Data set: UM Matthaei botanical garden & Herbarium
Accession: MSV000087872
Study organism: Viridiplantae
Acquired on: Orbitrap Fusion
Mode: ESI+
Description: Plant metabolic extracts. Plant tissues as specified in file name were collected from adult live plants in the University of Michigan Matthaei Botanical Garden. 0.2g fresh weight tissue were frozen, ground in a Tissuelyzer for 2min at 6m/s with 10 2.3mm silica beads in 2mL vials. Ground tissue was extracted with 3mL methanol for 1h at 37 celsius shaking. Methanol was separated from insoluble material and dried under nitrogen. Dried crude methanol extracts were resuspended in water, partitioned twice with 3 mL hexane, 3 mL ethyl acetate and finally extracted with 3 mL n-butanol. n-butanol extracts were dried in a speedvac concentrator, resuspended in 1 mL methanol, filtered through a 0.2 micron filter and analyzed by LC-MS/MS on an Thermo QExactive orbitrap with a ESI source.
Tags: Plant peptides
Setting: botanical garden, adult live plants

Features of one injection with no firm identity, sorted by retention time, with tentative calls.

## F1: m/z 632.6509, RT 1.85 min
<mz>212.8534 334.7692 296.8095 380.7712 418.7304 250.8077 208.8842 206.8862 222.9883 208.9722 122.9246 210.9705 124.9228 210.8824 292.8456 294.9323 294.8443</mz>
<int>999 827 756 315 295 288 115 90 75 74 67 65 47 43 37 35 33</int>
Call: Likely inorganic or metal-containing ion.

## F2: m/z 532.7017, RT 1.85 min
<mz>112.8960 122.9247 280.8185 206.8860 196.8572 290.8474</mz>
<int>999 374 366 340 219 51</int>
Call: Likely inorganic or metal-containing ion.

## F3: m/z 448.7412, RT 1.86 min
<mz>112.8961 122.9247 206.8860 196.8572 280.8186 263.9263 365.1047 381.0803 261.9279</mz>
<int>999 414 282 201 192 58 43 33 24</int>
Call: Likely inorganic or metal-containing ion.

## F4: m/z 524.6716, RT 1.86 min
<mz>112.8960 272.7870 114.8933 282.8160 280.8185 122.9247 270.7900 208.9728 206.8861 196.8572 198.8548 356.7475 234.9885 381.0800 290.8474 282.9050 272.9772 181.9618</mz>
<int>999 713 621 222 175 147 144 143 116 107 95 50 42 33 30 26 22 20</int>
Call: Likely inorganic or metal-containing ion.

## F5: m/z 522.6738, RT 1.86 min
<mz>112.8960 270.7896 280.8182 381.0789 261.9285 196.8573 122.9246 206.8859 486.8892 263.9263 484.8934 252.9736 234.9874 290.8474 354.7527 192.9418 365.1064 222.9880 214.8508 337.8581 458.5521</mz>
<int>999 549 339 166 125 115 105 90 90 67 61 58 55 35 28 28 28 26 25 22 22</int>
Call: Likely inorganic or metal-containing ion.

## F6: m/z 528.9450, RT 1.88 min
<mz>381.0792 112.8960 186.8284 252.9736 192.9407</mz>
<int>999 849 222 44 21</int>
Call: Likely inorganic or metal-containing ion.

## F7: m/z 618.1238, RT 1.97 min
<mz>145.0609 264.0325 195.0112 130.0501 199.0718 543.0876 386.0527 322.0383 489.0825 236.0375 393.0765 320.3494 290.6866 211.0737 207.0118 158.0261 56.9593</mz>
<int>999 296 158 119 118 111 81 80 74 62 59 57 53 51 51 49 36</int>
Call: Small ions: 145.0609 C5H9N2O3+, 130.0501 C5H8NO3+. Formula: undetermined. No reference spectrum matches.

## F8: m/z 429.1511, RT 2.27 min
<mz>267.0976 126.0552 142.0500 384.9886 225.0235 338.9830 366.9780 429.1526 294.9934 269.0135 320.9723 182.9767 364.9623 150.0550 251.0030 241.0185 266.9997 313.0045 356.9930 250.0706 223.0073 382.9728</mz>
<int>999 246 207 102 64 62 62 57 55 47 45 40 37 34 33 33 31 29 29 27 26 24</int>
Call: Losses from the precursor: C6H10O5 to 267.0976. Small ions: 142.0500 C6H8NO3+, 126.0552 C6H8NO2+. Formula: undetermined. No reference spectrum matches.

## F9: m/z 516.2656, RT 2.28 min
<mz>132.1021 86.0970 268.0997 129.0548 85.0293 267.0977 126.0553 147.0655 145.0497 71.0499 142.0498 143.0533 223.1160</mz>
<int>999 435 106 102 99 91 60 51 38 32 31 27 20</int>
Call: Small ions: 147.0655 C6H11O4+, 132.1021 C6H14NO2+, 129.0548 C6H9O3+, 126.0553 C6H8NO2+, 86.0970 C5H12N+. Often a marker: 86.0970 (leucine or isoleucine immonium); isomers are possible. Formula: undetermined. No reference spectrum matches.

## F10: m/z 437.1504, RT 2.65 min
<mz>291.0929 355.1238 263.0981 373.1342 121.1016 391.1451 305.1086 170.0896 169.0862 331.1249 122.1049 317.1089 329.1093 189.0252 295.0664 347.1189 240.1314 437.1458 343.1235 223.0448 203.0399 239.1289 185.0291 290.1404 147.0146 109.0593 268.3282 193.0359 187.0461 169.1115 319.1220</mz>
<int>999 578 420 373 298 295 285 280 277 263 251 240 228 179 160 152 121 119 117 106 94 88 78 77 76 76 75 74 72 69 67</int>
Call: Losses from the precursor: CH2O2 to 391.1451, CH2O2 + H2O to 373.1342, C5H8O4 to 305.1086, C6H10O4 to 291.0929. Small ions: 121.1016 C9H13+. Formula candidates: C15H25N4O11+ (90% of fragment height). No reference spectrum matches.

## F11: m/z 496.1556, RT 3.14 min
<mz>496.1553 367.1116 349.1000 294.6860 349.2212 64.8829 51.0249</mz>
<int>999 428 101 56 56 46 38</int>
<ann>"C20H23N7NaO7+ precursor" "C15H16N6NaO4+ (loss of C5H7NO3)" "" "" "" "" ""</ann>
Call: [M+Na]+ of C20H23N7O7; best candidate, uncertain: Folinic acid, Nc1nc(=O)c2c([nH]1)NCC(CNc1ccc(C(=O)NC(CCC(=O)O)C(=O)O)cc1)N2C=O.
Ranked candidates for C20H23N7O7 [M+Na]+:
Folinic acid, Nc1nc(=O)c2c([nH]1)NCC(CNc1ccc(C(=O)NC(CCC(=O)O)C(=O)O)cc1)N2C=O, p=61%
10-Formyltetrahydrofolate, Nc1nc2c(c(=O)[nH]1)NC(CN(C=O)c1ccc(C(=O)NC(CCC(=O)O)C(=O)O)cc1)CN2, p=7%
something else, p=32%

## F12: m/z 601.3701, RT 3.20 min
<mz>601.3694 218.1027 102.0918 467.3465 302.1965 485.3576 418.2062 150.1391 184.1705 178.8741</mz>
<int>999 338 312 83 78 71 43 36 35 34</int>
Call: Small ions: 102.0918 C5H12NO+. Formula candidates: C30H53N2O10+ (86% of fragment height). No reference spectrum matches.

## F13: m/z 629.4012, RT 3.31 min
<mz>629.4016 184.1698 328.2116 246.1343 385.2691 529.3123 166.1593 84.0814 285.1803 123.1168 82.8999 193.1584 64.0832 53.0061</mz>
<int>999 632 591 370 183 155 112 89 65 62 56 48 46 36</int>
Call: Small ions: 166.1593 C11H20N+, 123.1168 C9H15+, 84.0814 C5H10N+. Formula candidates: C32H57N2O10+ (87% of fragment height). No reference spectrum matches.

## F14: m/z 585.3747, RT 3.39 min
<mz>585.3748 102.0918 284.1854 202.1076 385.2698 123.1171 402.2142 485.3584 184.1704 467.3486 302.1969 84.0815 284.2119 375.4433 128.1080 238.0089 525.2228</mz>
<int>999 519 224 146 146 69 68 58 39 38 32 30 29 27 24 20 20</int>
<ann>"C30H53N2O9+ precursor" "C5H12NO+" "C15H26NO4+" "C9H16NO4+" "C20H37N2O5+" "C9H15+" "C19H32NO8+ (loss of C11H21NO)" "C26H49N2O6+ (loss of C4H4O3)" "C11H22NO+" "C26H47N2O5+ (loss of C4H6O4)" "C15H28NO5+" "C5H10N+" "" "" "C7H14NO+" "" ""</ann>
Call: Tentative composition C30H53N2O9+.
Ranked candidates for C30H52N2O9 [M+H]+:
CC1(C)CC(OC(=O)CCC(=O)OC2CC(C)(C)N(CCOC(=O)CCC(=O)O)C(C)(C)C2)CC(C)(C)N1CCO (in silico), p=10%
something else, p=90%

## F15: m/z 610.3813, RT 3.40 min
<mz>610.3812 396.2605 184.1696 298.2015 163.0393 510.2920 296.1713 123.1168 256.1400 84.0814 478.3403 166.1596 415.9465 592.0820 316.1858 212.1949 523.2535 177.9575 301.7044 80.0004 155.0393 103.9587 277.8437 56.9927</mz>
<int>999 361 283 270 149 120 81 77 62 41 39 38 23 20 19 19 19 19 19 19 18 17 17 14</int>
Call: Losses from the precursor: C5H8O4 to 478.3403. Small ions: 166.1596 C11H20N+, 123.1168 C9H15+, 84.0814 C5H10N+. Formula: undetermined. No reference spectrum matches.

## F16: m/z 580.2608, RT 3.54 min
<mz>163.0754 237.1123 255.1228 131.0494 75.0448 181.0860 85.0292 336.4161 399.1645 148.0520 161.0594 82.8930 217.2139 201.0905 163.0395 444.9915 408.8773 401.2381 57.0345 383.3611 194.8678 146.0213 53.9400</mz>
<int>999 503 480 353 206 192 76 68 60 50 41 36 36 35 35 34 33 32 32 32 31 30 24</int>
<ann>"C10H11O2+" "C13H17O4+" "C13H19O5+" "C9H7O+" "C3H7O2+" "C10H13O3+" "C4H5O2+" "" "C19H27O9+ (loss of C6H15NO5)" "" "C10H9O2+" "" "" "" "" "" "" "" "" "" "" "" ""</ann>
Call: Tentative composition C25H42NO14+.
